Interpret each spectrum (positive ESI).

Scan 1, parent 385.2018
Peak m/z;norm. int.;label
313.181;100;C15H30NaO3S+ (C3H4O2 lost)
144.993;59;C3H6NaO3S+
385.199;21;C18H34NaO5S+ precursor
95.011;15;C3H4NaO2+
263.198;8;C15H28NaO2+ (C3H6O3S lost)
74.097;4;
-> Tentative composition C18H34NaO5S+. Confidence 0.71. Retention time: 10.1 min.
Possible structures for C18H34O5S [M+Na]+ (probability): CCCCCCCCCCCCOC(=O)CCS(=O)CCC(=O)O (in silico), p=0.13 | not listed, p=0.87

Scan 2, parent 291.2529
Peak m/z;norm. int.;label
89.060;100;
57.071;42;C4H9+
71.086;32;C5H11+
85.102;31;C6H13+
231.138;15;
151.097;12;C6H15O4+ (C10H20 lost)
107.086;10;C8H11+ (C8H24O4 lost)
157.101;9;
119.086;9;C9H11+ (C7H24O4 lost)
133.086;9;
81.071;8;C6H9+
133.102;8;C10H13+ (C6H22O4 lost)
109.102;8;C8H13+ (C8H22O4 lost)
95.086;8;C7H11+ (C9H24O4 lost)
93.070;8;C7H9+ (C9H26O4 lost)
121.102;8;C9H13+ (C7H22O4 lost)
217.123;8;
213.127;8;
-> Tentatively 2-[2-(2-decoxyethoxy)ethoxy]ethanol, CCCCCCCCCCOCCOCCOCCO or a related isomer (C16H34O4, [M+H]+). Class: Organooxygen compounds. Confidence 0.51. Retention time: 9.9 min.
Possible structures for C16H34O4 [M+H]+ (probability): 2-[2-(2-decoxyethoxy)ethoxy]ethanol, CCCCCCCCCCOCCOCCOCCO, p=0.43 | not listed, p=0.57

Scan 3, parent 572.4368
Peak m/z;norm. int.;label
89.060;100;C4H9O2+
133.086;43;C6H13O3+
85.102;17;C6H13+
71.086;17;C5H11+
57.071;14;C4H9+
177.112;9;C8H17O4+
87.045;7;C4H7O2+
73.065;3;
-> Tentatively CCCCCCCCCCOCCOCCOCCOCCOCCOCCOCCOCCOCCO or a related isomer (C28H58O10, [M+NH4]+). Class: Organooxygen compounds. Confidence 0.54. Retention time: 9.9 min.
Possible structures for C28H58O10 [M+NH4]+ (probability): CCCCCCCCCCOCCOCCOCCOCCOCCOCCOCCOCCOCCO, p=0.54 | CC(C)CCCCCCCOCCOCCOCCOCCOCCOCCOCCOCCOCCO, p=0.04 | not listed, p=0.42

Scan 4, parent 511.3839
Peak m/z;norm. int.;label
89.060;100;C4H9O2+
133.086;35;C6H13O3+
71.086;17;C5H11+
85.102;17;C6H13+
57.071;16;C4H9+
74.097;10;
216.973;9;
87.044;5;C4H7O2+
303.315;4;
119.086;4;
177.113;4;
69.070;4;
216.999;4;
-> Tentatively CCCCCCCCCCOCCOCCOCCOCCOCCOCCOCCOCCO or a related isomer (C26H54O9, [M+H]+). Class: Organooxygen compounds. Confidence 0.60. Retention time: 9.9 min.
Possible structures for C26H54O9 [M+H]+ (probability): CCCCCCCCCCOCCOCCOCCOCCOCCOCCOCCOCCO, p=0.60 | not listed, p=0.40

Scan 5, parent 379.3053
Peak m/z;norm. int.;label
89.060;100;C4H9O2+
57.071;30;C4H9+
71.086;28;C5H11+
85.102;26;C6H13+
133.086;26;C6H13O3+
218.942;7;
95.086;7;C7H11+
81.070;7;C6H9+
74.097;6;
69.070;6;C5H9+
107.086;6;C8H11+
73.065;6;C4H9O+
177.112;5;C8H17O4+
119.086;5;C9H11+
145.100;4;
109.101;4;C8H13+
83.086;4;
131.086;4;
-> Tentatively 2-[2-[2-[2-(2-decoxyethoxy)ethoxy]ethoxy]ethoxy]ethanol, CCCCCCCCCCOCCOCCOCCOCCOCCO or a related isomer (C20H42O6, [M+H]+). Class: Organooxygen compounds. Confidence 0.59. Retention time: 9.9 min.
Possible structures for C20H42O6 [M+H]+ (probability): 2-[2-[2-[2-(2-decoxyethoxy)ethoxy]ethoxy]ethoxy]ethanol, CCCCCCCCCCOCCOCCOCCOCCOCCO, p=0.59 | CCCCCCC(C)CCOCCOCCOCCOCCOCCO, p=0.03 | not listed, p=0.38

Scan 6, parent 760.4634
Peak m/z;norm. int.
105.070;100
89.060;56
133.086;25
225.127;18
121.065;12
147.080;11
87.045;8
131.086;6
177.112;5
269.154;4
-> Fragments with one fitting formula: 147.080 C10H11O+, 133.086 C6H13O3+, 131.086 C10H11+, 121.065 C8H9O+, 105.070 C8H9+, 89.060 C4H9O2+, 87.045 C4H7O2+. Often a marker: 133.086 (polyethylene glycol unit), 89.060 (polyethylene glycol unit); isomers are possible. Retention time: 10.1 min.

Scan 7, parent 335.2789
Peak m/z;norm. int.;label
89.060;100;
133.086;31;
57.071;22;C4H9+
71.086;21;C5H11+
85.102;18;C6H13+
195.123;13;C8H19O5+ (C10H20 lost)
107.071;6;C4H11O3+
151.097;5;C6H15O4+ (C12H24O lost)
177.112;3;
-> Tentatively 2-[2-[2-(2-decoxyethoxy)ethoxy]ethoxy]ethanol, CCCCCCCCCCOCCOCCOCCOCCO or a related isomer (C18H38O5, [M+H]+). Class: Organooxygen compounds. Confidence 0.70. Retention time: 9.9 min.
Possible structures for C18H38O5 [M+H]+ (probability): 2-[2-[2-(2-decoxyethoxy)ethoxy]ethoxy]ethanol, CCCCCCCCCCOCCOCCOCCOCCO, p=0.70 | not listed, p=0.30

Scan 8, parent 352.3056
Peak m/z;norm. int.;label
89.060;100;
195.123;49;C8H19O5+ (C10H23N lost)
133.086;45;
71.086;23;C5H11+
57.071;22;C4H9+
85.102;21;C6H13+
107.071;10;C4H11O3+
151.097;7;C6H15O4+
177.112;6;
74.097;4;
-> Tentatively 2-[2-[2-(2-decoxyethoxy)ethoxy]ethoxy]ethanol, CCCCCCCCCCOCCOCCOCCOCCO or a related isomer (C18H38O5, [M+NH4]+). Class: Organooxygen compounds. Confidence 0.58. Retention time: 9.9 min.
Possible structures for C18H38O5 [M+NH4]+ (probability): 2-[2-[2-(2-decoxyethoxy)ethoxy]ethoxy]ethanol, CCCCCCCCCCOCCOCCOCCOCCO, p=0.58 | 2-[2-[2-[2-(8-methylnonoxy)ethoxy]ethoxy]ethoxy]ethanol, CC(C)CCCCCCCOCCOCCOCCOCCO, p=0.08 | not listed, p=0.34

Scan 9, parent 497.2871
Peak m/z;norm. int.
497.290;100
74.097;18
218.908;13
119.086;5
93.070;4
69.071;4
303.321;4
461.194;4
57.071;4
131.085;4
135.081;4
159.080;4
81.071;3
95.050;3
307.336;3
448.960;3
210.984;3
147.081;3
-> Fragments with one fitting formula: 135.081 C9H11O+, 131.085 C10H11+, 119.086 C9H11+, 93.070 C7H9+, 74.097 C4H12N+. Retention time: 10.0 min.

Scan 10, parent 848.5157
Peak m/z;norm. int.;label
105.070;100;C8H9+
89.060;60;
133.086;23;
225.127;20;
74.097;10;
121.065;9;C8H9O+
87.044;9;C4H7O2+
147.080;7;C10H11O+
131.085;7;C10H11+
131.069;6;
103.054;5;C8H7+
326.839;5;
90.984;5;
375.720;5;
-> C46H74NO13+; most likely C46H70O13 as [M+NH4]+. No structure assigned. Confidence 0.71. Retention time: 10.1 min.
Possible structures for C46H70O13 [M+NH4]+ (probability): CC(OCCOCCOCCOCCOCCOCCOCCOCCOCCOCCOCCOCCOc1ccc(C(C)c2ccccc2)cc1)c1ccccc1 (in silico), p=0.11 | not listed, p=0.89

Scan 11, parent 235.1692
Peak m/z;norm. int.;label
235.169;100;C15H23O2+ precursor
179.107;37;C11H15O2+ (*c1cc(C=O)cc(C(C)(C)C)c1O)
57.071;35;C4H9+ (*C(C)(C)C)
123.044;2;C7H7O2+ (C8H16 lost)
-> Likely 3,5-Ditert-butyl-4-hydroxybenzaldehyde, CC(C)(C)c1cc(C=O)cc(C(C)(C)C)c1O (C15H22O2, [M+H]+). Confidence 0.88. Retention time: 10.0 min.
Possible structures for C15H22O2 [M+H]+ (probability): 3,5-Ditert-butyl-4-hydroxybenzaldehyde, CC(C)(C)c1cc(C=O)cc(C(C)(C)C)c1O, p=0.88 | 3,5-Di-tert-butylsalicylaldehyde, CC(C)(C)c1cc(C=O)c(O)c(C(C)(C)C)c1, p=0.06 | not listed, p=0.06

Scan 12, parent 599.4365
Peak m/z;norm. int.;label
89.060;100;C4H9O2+
133.086;31;C6H13O3+
57.071;25;C4H9+
217.056;17;C5H13O9+
217.030;17;
71.086;16;C5H11+
85.102;16;C6H13+
74.097;12;
303.326;11;
567.270;7;
119.085;6;C9H11+
514.554;6;
198.055;6;
563.276;6;
519.589;6;
123.081;5;C8H11O+
199.116;5;
57.034;5;C3H5O+
-> C30H63O11+; most likely C30H62O11 as [M+H]+. No structure assigned. Confidence 0.81. Retention time: 9.9 min.
Possible structures for C30H62O11 [M+H]+ (probability): CCCCCCCCCCOCCOCCOCCOCCOCCOCCOCCOCCOCCOCCO, p=0.30 | not listed, p=0.70

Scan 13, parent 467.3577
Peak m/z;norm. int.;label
89.060;100;C4H9O2+
133.086;26;C6H13O3+
71.086;23;C5H11+
57.071;23;C4H9+
85.102;19;C6H13+
217.816;11;
81.070;7;C6H9+
69.070;5;C5H9+
93.070;5;C7H9+
67.055;4;C5H7+
74.097;4;
109.101;4;
73.065;4;
95.086;3;
131.086;3;
83.086;3;
-> Tentatively CCCCCCCCCCOCCOCCOCCOCCOCCOCCOCCO or a related isomer (C24H50O8, [M+H]+). Class: Organooxygen compounds. Confidence 0.54. Retention time: 9.9 min.
Possible structures for C24H50O8 [M+H]+ (probability): CCCCCCCCCCOCCOCCOCCOCCOCCOCCOCCO, p=0.54 | not listed, p=0.46

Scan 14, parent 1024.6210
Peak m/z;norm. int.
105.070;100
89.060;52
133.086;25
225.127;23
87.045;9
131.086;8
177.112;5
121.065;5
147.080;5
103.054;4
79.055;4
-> Fragments with one fitting formula: 133.086 C6H13O3+, 131.086 C10H11+, 105.070 C8H9+, 89.060 C4H9O2+. Often a marker: 133.086 (polyethylene glycol unit), 89.060 (polyethylene glycol unit); isomers are possible. Retention time: 10.0 min.

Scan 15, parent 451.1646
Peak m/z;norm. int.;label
331.131;100;
175.016;61;C6H8O4P+
83.050;44;C5H7O+
395.102;36;C15H25O8P2+ (C4H8 lost)
377.092;32;C15H23O7P2+ (C4H10O lost)
165.031;30;C5H10O4P+
387.193;27;
57.071;26;C4H9+
117.010;26;
433.154;25;C19H31O7P2+ (H2O lost)
275.068;17;
74.097;14;
147.021;12;C5H8O3P+
181.026;12;C5H10O5P+
231.079;11;C10H16O4P+
313.120;10;C15H22O5P+ (C4H11O3P lost)
135.021;9;C4H8O3P+
321.028;9;
-> Tentative composition C19H33O8P2+. Confidence 0.61. Retention time: 10.1 min.

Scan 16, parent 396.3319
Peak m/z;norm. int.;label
89.060;100;C4H9O2+
133.086;51;C6H13O3+
239.149;21;C10H23O6+ (C10H23N lost)
57.071;17;C4H9+
71.086;16;C5H11+
85.102;15;C6H13+
177.112;7;C8H17O4+
151.097;4;
74.097;3;
-> Tentatively 2-[2-[2-[2-(2-decoxyethoxy)ethoxy]ethoxy]ethoxy]ethanol, CCCCCCCCCCOCCOCCOCCOCCOCCO or a related isomer (C20H42O6, [M+NH4]+). Class: Organooxygen compounds. Confidence 0.52. Retention time: 9.9 min.
Possible structures for C20H42O6 [M+NH4]+ (probability): 2-[2-[2-[2-(2-decoxyethoxy)ethoxy]ethoxy]ethoxy]ethanol, CCCCCCCCCCOCCOCCOCCOCCOCCO, p=0.52 | CCCCC(C)CCCCOCCOCCOCCOCCOCCO, p=0.06 | CCCCCCC(C)CCOCCOCCOCCOCCOCCO, p=0.05 | CC(C)CCCCCCCOCCOCCOCCOCCOCCO, p=0.04 | CCCCCC(C)CCCOCCOCCOCCOCCOCCO, p=0.04 | not listed, p=0.29

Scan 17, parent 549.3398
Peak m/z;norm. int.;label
549.343;100;C26H54KO9+ precursor
213.164;13;C16H21+
74.097;12;
133.102;9;C10H13+
231.175;9;C16H23O+
121.102;8;C9H13+
147.118;8;C11H15+
95.086;7;C7H11+
119.086;6;C9H11+
323.222;6;
93.070;5;C7H9+
61.037;5;
107.086;4;C8H11+
79.055;4;C6H7+
149.096;3;C10H13O+
57.071;3;C4H9+
171.117;3;C13H15+
105.071;3;C8H9+
-> Tentative composition C26H54KO9+. This ion alone may not settle the call. Confidence 0.59. Retention time: 9.9 min.

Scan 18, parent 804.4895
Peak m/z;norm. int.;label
105.070;100;C8H9+
89.060;47;
133.086;26;
225.127;18;C16H17O+
121.065;10;C8H9O+
87.045;6;C4H7O2+
131.086;6;C10H11+
147.080;6;C10H11O+
177.112;4;
74.097;4;
269.153;4;
373.218;3;
-> C44H70NO12+; most likely C44H66O12 as [M+NH4]+. No structure assigned. Confidence 0.71. Retention time: 10.1 min.

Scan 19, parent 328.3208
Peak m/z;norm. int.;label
328.321;100;C20H42NO2+ precursor
104.071;39;C4H10NO2+
58.066;36;C3H8N+
89.060;22;
57.071;19;C4H9+
90.063;10;
71.086;10;C5H11+
303.339;6;
85.101;5;C6H13+
133.086;5;
95.016;4;
134.090;4;
100.919;4;
95.086;3;C7H11+
83.039;3;
256.175;3;
-> Likely carboxymethyl-hexadecyl-dimethylazanium, CCCCCCCCCCCCCCCC[N+](C)(C)CC(=O)[O-] or a close isomer (C20H41NO2, [M+H]+). Class: Carboxylic acids and derivatives. Confidence 0.78. Retention time: 9.9 min.
Possible structures for C20H41NO2 [M+H]+ (probability): carboxymethyl-hexadecyl-dimethylazanium, CCCCCCCCCCCCCCCC[N+](C)(C)CC(=O)[O-], p=0.78 | not listed, p=0.22

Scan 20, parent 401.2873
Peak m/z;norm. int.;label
401.287;100;C20H42NaO6+ precursor
216.846;13;
119.086;6;C9H11+
95.086;5;C7H11+
107.086;5;C8H11+
121.101;4;C9H13+
93.070;4;C7H9+
67.055;4;C5H7+
157.101;4;C12H13+
74.097;4;
109.102;3;C8H13+
135.080;3;C9H11O+
123.117;3;C9H15+
131.086;3;C10H11+
216.820;3;
105.070;3;C8H9+
81.070;3;C6H9+
109.066;3;C7H9O+
-> C20H42NaO6+; most likely C20H42O6 as [M+Na]+. No structure assigned. This ion alone may not settle the call. Confidence 0.75. Retention time: 9.8 min.

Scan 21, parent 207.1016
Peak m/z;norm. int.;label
115.964;100;
133.101;94;C10H13+ (C2H2O3 lost)
105.070;88;C8H9+ (C4H6O3 lost)
95.086;86;C7H11+ (C5H4O3 lost)
189.164;82;
123.081;77;C8H11O+ (C4H4O2 lost)
109.102;64;C8H13+ (C4H2O3 lost)
81.070;60;C6H9+ (C6H6O3 lost)
119.086;56;C9H11+ (C3H4O3 lost)
147.117;53;
57.071;51;C4H9+ (C8H6O3 lost)
133.975;37;
107.086;37;C8H11+ (C4H4O3 lost)
93.070;33;C7H9+ (C5H6O3 lost)
97.102;33;
123.117;33;C9H15+ (C3O3 lost)
69.071;30;C5H9+ (C7H6O3 lost)
111.081;30;C7H11O+ (C5H4O2 lost)
-> Ion formula C12H15O3+; adduct and structure open. Confidence 1.00. Retention time: 10.0 min.

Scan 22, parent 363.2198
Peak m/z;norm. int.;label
105.001;100;C3H5O2S+
73.029;100;C3H5O2+
57.071;57;C4H9+
71.086;48;C5H11+
85.102;30;C6H13+
55.019;16;C3H3O+
177.022;13;C6H9O4S+ (C12H26O lost)
77.006;4;C2H5OS+
-> Tentative composition C18H35O5S+. Confidence 0.80. Retention time: 10.1 min.
Possible structures for C18H34O5S [M+H]+ (probability): CCCCCCCCCCCCOC(=O)CCS(=O)CCC(=O)O (in silico), p=0.17 | not listed, p=0.83

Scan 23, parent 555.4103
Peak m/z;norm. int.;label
89.060;100;C4H9O2+
133.086;33;C6H13O3+
71.086;17;C5H11+
57.071;17;C4H9+
85.102;15;C6H13+
87.045;6;C4H7O2+
177.112;5;C8H17O4+
74.097;3;
73.066;3;
-> Tentatively CCCCCCCCCCOCCOCCOCCOCCOCCOCCOCCOCCOCCO or a related isomer (C28H58O10, [M+H]+). Class: Organooxygen compounds. Confidence 0.53. Retention time: 9.9 min.
Possible structures for C28H58O10 [M+H]+ (probability): CCCCCCCCCCOCCOCCOCCOCCOCCOCCOCCOCCOCCO, p=0.53 | CC(C)CCCCCCCOCCOCCOCCOCCOCCOCCOCCOCCOCCO, p=0.06 | not listed, p=0.41

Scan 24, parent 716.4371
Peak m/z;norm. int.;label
105.070;100;C8H9+
89.060;49;
133.086;28;
74.097;18;
225.128;16;C16H17O+
575.502;11;
219.207;11;
121.065;11;C8H9O+
81.070;8;C6H9+
131.086;7;C10H11+
67.055;6;C5H7+
95.086;6;C7H11+
83.086;6;C6H11+
269.154;5;C18H21O2+
147.081;5;C10H11O+
69.070;5;C5H9+
87.045;4;C4H7O2+
303.325;4;
-> Tentative composition C40H62NO10+. Confidence 0.57. Retention time: 10.1 min.

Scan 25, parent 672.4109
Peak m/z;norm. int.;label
105.070;100;C8H9+
89.060;56;C4H9O2+
133.086;28;C6H13O3+
147.081;23;C10H11O+
121.065;23;C8H9O+
225.128;15;C16H17O+
73.065;8;C4H9O+
87.045;7;C4H7O2+
74.097;7;C4H12N+
149.096;7;C10H13O+
177.112;5;C8H17O4+
131.085;4;C10H11+
269.154;4;C18H21O2+
165.091;4;C10H13O2+
145.086;3;
-> Tentative composition C33H63KNO10+. This ion alone may not settle the call. Confidence 0.53. Retention time: 10.1 min.

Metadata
Source given for the study: environmental samples
Instrument: Q Exactive HF
Preparation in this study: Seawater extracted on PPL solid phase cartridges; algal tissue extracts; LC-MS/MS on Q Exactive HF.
This injection: extract: PPL solid phase extraction; water position: Benthos; setting: kelp forest site 1; material: seawater dissolved organic matter
Title: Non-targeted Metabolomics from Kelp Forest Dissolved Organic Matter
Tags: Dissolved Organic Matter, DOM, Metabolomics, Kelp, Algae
